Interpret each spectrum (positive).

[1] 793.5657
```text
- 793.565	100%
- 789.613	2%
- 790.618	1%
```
Tentative composition C40H82NaO13+. Another ion of the same compound would help confirm this. tR 7.6 min.

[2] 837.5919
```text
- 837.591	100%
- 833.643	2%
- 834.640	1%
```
Tentative composition C42H86NaO14+. Another ion of the same compound would help confirm this. tR 7.6 min.

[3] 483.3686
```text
- 483.368	100% [C28H51O6+ (precursor)]
- 125.094	9%
- 97.100	8% [C7H13+]
- 481.360	8%
- 227.127	7% [C12H19O4+]
- 81.069	6% [C6H9+]
- 171.099	4%
- 83.086	3% [C6H11+]
- 481.828	3%
- 189.111	2% [C9H17O4+]
- 153.090	2% [C9H13O2+]
- 239.237	2% [C16H31O+]
- 85.098	1%
- 444.287	1%
- 109.100	1% [C8H13+]
- 113.132	1% [C8H17+]
- 313.273	1% [C19H37O3+ (loss of C9H14O3)]
- 111.089	1%
- 217.194	1% [C16H25+]
- 101.091	1%
- 117.089	1%
- 302.290	1%
- 427.306	1% [C24H43O6+ (loss of C4H8)]
- 221.226	1% [C16H29+]
- 99.091	1%
- 79.056	1%
- 109.063	1%
- 151.128	1%
- 245.073	1%
- 394.390	1%
- 180.185	1%
- 191.099	1%
- 87.044	1% [C4H7O2+]
- 107.066	1%
- 393.314	1% [C28H41O+ (loss of H10O5)]
- 449.266	1%
```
Tentative composition C28H51O6+. A better scan would help confirm this. tR 7.6 min.

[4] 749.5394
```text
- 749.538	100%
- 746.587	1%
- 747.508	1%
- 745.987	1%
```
Tentative composition C38H78NaO12+. Another ion of the same compound would help confirm this. tR 7.6 min.

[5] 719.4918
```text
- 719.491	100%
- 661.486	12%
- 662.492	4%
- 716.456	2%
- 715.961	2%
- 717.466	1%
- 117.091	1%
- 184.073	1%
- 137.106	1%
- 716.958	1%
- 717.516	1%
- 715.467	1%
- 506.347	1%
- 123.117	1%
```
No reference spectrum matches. No formula scored well. Low-mass fragments fit 137.106 C8H13N2+, 117.091 C6H13O2+. tR 7.6 min.

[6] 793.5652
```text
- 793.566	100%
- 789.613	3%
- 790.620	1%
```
Tentative composition C40H82NaO13+. Another ion of the same compound would help confirm this. tR 7.6 min.

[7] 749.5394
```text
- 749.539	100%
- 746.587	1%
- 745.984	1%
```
Tentative composition C38H78NaO12+. Another ion of the same compound would help confirm this. tR 7.6 min.

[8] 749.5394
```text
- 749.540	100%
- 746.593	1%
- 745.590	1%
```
Tentative composition C38H78NaO12+. Another ion of the same compound would help confirm this. tR 7.6 min.

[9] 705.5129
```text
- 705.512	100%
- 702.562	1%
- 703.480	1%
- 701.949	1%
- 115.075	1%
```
Tentative composition C36H74NaO11+. Another ion of the same compound would help confirm this. tR 7.6 min.

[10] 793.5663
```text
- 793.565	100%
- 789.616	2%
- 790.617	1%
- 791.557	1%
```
Tentative composition C40H82NaO13+. Another ion of the same compound would help confirm this. tR 7.6 min.

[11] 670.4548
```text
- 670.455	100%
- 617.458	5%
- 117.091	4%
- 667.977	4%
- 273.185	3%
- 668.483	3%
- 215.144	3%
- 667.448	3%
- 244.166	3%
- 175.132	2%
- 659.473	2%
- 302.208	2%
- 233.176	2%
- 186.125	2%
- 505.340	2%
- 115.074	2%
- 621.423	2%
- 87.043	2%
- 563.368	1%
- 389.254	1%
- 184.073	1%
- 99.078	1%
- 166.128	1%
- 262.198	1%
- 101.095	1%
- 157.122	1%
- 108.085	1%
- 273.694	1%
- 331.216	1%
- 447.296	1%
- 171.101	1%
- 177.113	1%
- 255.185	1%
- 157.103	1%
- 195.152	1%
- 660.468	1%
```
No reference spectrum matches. No formula scored well. Low-mass fragments fit 171.101 C9H15O3+, 157.122 C9H17O2+, 117.091 C6H13O2+, 87.043 C4H7O2+. tR 7.7 min.

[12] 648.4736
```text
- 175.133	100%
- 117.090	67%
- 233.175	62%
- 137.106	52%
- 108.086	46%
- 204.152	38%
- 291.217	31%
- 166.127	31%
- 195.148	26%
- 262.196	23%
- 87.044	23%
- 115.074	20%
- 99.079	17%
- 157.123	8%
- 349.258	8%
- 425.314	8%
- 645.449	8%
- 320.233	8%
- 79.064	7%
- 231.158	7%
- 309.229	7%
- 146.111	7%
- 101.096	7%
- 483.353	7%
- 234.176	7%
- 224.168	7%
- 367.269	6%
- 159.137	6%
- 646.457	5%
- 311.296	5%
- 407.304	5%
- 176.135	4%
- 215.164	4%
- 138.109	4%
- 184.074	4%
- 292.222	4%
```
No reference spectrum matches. No formula scored well. Low-mass fragments fit 157.123 C9H17O2+, 101.096 C6H13O+, 87.044 C4H7O2+. tR 7.7 min.

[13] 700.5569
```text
- 700.558	100% [C36H78NO11+ (precursor)]
- 89.060	27% [C4H9O2+]
- 133.085	23% [C6H13O3+]
- 683.530	22% [C36H75O11+ (loss of NH3)]
- 177.112	15% [C8H17O4+]
- 698.785	14%
- 698.454	12%
- 117.088	11%
- 684.529	8%
- 639.515	6%
- 141.163	5% [C10H21+]
- 357.341	5%
- 175.132	5% [C9H19O3+]
- 161.118	4%
- 101.094	3%
- 97.100	3% [C7H13+]
- 87.038	3%
- 401.228	3%
- 144.076	3%
- 313.312	3%
- 693.121	3%
- 257.247	3% [C16H33O2+]
- 693.440	3%
- 221.132	3% [C17H17+]
- 204.155	2%
- 103.037	2%
- 375.193	2%
- 137.107	2%
- 697.458	2%
- 291.215	2% [C15H31O5+]
- 111.114	2%
- 333.203	2%
- 185.112	2%
- 276.154	2%
```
C36H78NO11+; most likely C36H74O11 as [M+NH4]+. No structure assigned. tR 7.7 min.
Ranked candidates for C36H74O11 [M+NH4]+: CCCCCCCCCCCCCCCCOCCOCCOCCOCCOCCOCCOCCOCCOCCOCCO (0.38) | something else (0.62)

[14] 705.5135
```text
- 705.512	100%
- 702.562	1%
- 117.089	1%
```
Tentative composition C37H74N2O8P+. A better scan would help confirm this. tR 7.7 min.

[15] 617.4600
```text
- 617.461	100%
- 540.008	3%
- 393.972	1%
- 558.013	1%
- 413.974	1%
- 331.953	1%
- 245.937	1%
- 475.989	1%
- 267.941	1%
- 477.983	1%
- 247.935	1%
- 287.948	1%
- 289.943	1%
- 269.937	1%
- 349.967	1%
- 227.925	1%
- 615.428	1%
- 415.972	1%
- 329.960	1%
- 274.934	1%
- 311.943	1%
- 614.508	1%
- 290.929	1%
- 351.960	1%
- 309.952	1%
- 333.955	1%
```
Tentative composition C32H66NaO9+. Another ion of the same compound would help confirm this. tR 7.7 min.

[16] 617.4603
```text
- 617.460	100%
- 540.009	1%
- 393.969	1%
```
Tentative composition C32H66NaO9+. Another ion of the same compound would help confirm this. tR 7.7 min.
